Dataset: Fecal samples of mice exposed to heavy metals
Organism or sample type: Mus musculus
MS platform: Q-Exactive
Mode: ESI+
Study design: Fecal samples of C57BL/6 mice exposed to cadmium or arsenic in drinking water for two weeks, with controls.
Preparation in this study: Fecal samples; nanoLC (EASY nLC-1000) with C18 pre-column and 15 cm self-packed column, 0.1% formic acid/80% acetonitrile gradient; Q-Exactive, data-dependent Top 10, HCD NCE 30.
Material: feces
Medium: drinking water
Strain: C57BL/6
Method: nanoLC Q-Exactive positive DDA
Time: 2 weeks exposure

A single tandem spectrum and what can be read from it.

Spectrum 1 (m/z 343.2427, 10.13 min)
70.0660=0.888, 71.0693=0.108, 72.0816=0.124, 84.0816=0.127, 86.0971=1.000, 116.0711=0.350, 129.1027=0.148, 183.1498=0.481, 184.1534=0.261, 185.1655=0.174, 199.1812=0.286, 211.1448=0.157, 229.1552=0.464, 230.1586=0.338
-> Ion formula probably C17H32N3O4+. The selected precursor is its M+1 isotope peak. Estimated probability 0.56.
